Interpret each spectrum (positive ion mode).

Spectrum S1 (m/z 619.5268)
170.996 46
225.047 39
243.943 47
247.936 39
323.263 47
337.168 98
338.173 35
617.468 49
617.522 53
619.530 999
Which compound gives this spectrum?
Tentative composition C37H72NaO5+. Another ion of the same compound would help confirm this. Eluted at 526 s.

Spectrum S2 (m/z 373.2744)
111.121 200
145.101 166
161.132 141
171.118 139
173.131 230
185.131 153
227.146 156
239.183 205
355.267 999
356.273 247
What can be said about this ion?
Composition C24H37O3+; not identified further. May be an in-source fragment. Eluted at 526 s.

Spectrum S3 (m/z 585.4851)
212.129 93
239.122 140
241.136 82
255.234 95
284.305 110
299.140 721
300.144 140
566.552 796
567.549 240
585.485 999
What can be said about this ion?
Tentative composition C36H66NaO4+. Another ion of the same compound would help confirm this. Eluted at 527 s.

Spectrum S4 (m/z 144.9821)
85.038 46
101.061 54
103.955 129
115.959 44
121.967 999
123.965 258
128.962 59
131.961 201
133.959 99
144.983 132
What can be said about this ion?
Likely inorganic or metal-containing ion. (p = 0.80). Eluted at 528 s.

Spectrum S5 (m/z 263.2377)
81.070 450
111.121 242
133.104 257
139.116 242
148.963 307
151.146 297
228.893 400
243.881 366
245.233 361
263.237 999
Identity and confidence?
Fragments with one fitting formula: 81.070 C6H9+. Formula: undetermined. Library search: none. Eluted at 528 s.

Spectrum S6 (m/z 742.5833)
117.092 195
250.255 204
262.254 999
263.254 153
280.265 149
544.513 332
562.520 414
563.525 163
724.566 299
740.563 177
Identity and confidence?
Likely formula C42H79NO9 ([M+H]+, ion C42H80NO9+). Likely class: Sphingolipids. This scan alone may not settle the call. (p = 0.85). Eluted at 529 s.
Fragment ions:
- 562.520 C36H68NO3+
- 544.513 C36H66NO2+
- 262.254 C18H32N+

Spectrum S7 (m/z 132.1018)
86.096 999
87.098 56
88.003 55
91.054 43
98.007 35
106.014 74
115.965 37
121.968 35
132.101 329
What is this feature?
Tentatively Leucine, CC(C)CC(N)C(=O)O or a related isomer (C6H13NO2, [M+H]+). Likely class: Carboxylic acids and derivatives. (p = 0.51). Eluted at 530 s.
Fragment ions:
- 132.101 C6H14NO2+ precursor
- 86.096 C5H12N+ loss of CH2O2
Possible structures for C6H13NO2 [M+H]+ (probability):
- Leucine, CC(C)CC(N)C(=O)O: 51%
- Isoleucine, CCC(C)C(N)C(=O)O: 7%
- not listed: 42%

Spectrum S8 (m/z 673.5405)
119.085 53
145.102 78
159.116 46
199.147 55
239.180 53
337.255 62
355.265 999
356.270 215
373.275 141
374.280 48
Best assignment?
[M+H]+ of C42H72O6; probably CCCCCCCCC=CCCCCCCCC(=O)OC1CCC2(C)C(C1)CC(O)C1C2CC(O)C2(C)C(C(C)CCC(=O)O)CCC12 or a near isomer. Likely class: Steroids and steroid derivatives. (p = 0.88). Eluted at 531 s.
Fragment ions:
- 373.275 C24H37O3+
- 355.265 C24H35O2+
- 239.180 C18H23+
- 145.102 C11H13+
- 119.085 C9H11+
Possible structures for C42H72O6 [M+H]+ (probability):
- CCCCCCCCC=CCCCCCCCC(=O)OC1CCC2(C)C(C1)CC(O)C1C2CC(O)C2(C)C(C(C)CCC(=O)O)CCC12: 11%
- not listed: 89%

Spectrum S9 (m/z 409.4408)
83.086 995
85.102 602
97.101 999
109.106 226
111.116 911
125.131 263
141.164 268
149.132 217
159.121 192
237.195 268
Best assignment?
A weak lead: FOH 28:1, C28H56O, [M+H]+. Eluted at 533 s.

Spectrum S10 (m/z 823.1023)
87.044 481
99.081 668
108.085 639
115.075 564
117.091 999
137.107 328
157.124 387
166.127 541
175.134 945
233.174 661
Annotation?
Fragments with one fitting formula: 137.107 C8H13N2+, 99.081 C6H11O+, 87.044 C4H7O2+. Formula: undetermined. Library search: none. Eluted at 535 s.

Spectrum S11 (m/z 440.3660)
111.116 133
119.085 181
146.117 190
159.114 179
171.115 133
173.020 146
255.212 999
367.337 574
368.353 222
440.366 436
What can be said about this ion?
Formula: undetermined. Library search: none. Eluted at 535 s.

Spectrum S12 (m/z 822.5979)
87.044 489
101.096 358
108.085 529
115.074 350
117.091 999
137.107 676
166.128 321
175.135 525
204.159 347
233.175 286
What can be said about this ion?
Fragments with one fitting formula: 137.107 C8H13N2+, 117.091 C6H13O2+, 87.044 C4H7O2+. Formula: undetermined. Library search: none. Eluted at 536 s.

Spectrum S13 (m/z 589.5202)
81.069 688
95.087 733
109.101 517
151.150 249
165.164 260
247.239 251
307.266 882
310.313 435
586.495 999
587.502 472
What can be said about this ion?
Tentative composition C38H69O4+. Eluted at 537 s.

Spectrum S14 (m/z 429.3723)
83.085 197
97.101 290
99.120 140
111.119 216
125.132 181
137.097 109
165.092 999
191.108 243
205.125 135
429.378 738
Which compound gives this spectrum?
Fragments with one fitting formula: 137.097 C9H13O+, 125.132 C9H17+, 97.101 C7H13+. Formula: undetermined. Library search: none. Eluted at 538 s.

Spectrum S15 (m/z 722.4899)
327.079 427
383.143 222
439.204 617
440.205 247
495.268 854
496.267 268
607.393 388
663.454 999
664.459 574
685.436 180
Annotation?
Tentative composition C44H69NO5P+. (p = 0.58). Eluted at 539 s.
Fragment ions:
- 663.454 C42H64O4P+ loss of C2H5NO
- 607.393 C38H56O4P+
- 495.268 C30H40O4P+
- 439.204 C26H32O4P+

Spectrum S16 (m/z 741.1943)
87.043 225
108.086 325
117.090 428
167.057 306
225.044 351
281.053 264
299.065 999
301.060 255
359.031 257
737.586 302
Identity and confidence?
Formula: undetermined. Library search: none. Eluted at 540 s.

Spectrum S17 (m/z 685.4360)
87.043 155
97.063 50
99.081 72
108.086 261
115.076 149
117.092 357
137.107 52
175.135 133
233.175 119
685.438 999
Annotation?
Tentative composition C42H63NaO4P+. Another ion of the same compound would help confirm this. Eluted at 544 s.

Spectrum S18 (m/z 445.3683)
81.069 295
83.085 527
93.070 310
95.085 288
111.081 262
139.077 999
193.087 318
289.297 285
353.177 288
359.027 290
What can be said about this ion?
Tentative composition C29H49O3+. This scan alone may not settle the call. Eluted at 549 s.

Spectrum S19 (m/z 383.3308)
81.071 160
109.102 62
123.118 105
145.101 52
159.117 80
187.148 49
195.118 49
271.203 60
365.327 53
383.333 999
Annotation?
Tentative composition C27H43O+. Eluted at 550 s.

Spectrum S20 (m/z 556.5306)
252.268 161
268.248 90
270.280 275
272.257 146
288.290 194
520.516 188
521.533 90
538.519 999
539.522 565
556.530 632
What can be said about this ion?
A weak lead: Cer 34:0;O3, C34H69NO4, [M+H]+. (p = 0.58). Eluted at 551 s.
Fragment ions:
- 556.530 C34H70NO4+ precursor
- 538.519 C34H68NO3+ loss of H2O
- 288.290 C17H38NO2+
- 270.280 C17H36NO+
- 252.268 C17H34N+

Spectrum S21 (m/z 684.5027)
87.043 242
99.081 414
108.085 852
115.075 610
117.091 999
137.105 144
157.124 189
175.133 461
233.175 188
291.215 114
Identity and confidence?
Fragments with one fitting formula: 87.043 C4H7O2+. Formula: undetermined. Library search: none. Eluted at 553 s.

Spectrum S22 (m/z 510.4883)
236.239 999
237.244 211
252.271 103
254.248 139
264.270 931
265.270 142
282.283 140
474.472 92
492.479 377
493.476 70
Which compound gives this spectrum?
Likely formula C32H63NO3 ([M+H]+, ion C32H64NO3+). Likely class: Sphingolipids. This scan alone may not settle the call. (p = 0.76). Eluted at 553 s.
Fragment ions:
- 492.479 C32H62NO2+ loss of H2O
- 264.270 C18H34N+
- 254.248 C16H32NO+
- 236.239 C16H30N+

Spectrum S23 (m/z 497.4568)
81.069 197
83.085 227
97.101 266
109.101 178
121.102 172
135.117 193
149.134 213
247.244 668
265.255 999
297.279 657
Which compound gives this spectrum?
Composition C31H61O4+; not identified further. Likely class: Fatty Acyls. (p = 0.94). Eluted at 555 s.
Fragment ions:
- 297.279 C19H37O2+
- 135.117 C10H15+
- 121.102 C9H13+
- 109.101 C8H13+
- 97.101 C7H13+
- 83.085 C6H11+
- 81.069 C6H9+

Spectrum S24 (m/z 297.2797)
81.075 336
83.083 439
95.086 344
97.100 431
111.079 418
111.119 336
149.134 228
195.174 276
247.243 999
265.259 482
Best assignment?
Composition C19H37O2+; not identified further. Much of the strong signal is not assigned to this ion. Eluted at 556 s.

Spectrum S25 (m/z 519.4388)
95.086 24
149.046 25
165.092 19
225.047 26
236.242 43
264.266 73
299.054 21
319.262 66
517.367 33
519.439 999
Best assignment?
Tentative composition C31H60NaO4+. Another ion of the same compound would help confirm this. Eluted at 558 s.

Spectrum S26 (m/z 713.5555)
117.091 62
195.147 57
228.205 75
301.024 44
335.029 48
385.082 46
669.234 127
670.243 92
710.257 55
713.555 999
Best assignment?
Fragments with one fitting formula: 117.091 C6H13O2+. Formula: undetermined. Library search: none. Eluted at 559 s.

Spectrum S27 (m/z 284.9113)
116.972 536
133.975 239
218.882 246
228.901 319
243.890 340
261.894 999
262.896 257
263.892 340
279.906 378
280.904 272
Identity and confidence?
Likely inorganic or metal-containing ion. (p = 0.65). Eluted at 560 s.

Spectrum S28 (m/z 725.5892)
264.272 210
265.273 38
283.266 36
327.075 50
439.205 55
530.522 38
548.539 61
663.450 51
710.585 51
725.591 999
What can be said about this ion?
Formula: undetermined. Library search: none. Eluted at 563 s.

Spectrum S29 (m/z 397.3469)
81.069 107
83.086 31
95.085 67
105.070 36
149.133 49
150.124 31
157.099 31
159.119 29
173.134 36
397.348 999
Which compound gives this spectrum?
Composition C28H45O+; not identified further. Eluted at 564 s.

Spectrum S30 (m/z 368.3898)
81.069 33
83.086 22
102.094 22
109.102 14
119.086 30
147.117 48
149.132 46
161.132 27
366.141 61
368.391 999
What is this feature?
Tentative composition C24H50NO+. The call may need more than this one scan. Eluted at 565 s.

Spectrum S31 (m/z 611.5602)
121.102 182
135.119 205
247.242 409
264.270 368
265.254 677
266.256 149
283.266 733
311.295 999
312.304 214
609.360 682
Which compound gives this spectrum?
Tentative composition C38H75O5+. Another ion of the same compound would help confirm this. Eluted at 565 s.

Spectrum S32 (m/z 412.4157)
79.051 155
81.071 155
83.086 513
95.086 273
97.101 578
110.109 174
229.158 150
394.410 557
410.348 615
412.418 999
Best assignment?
Fragments with one fitting formula: 97.101 C7H13+, 95.086 C7H11+, 83.086 C6H11+. Formula: undetermined. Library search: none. Eluted at 565 s.

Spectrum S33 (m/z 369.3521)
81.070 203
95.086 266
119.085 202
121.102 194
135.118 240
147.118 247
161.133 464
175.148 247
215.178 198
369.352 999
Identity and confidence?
Composition C27H45+; not identified further. Eluted at 566 s.

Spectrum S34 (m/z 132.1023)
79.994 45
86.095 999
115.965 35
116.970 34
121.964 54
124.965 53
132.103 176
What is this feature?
Composition C6H14NO2+; not identified further. Eluted at 566 s.

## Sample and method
Sample origin: Homo sapiens
MS platform: maXis
Sample: clinical group: rotavirus vaccine non-responder; recent antibiotic use: <1 month; extract: ethanol extraction; material: stool
Title: CMI - UVA Fecal Metabolomics 10.11.2018
Accession: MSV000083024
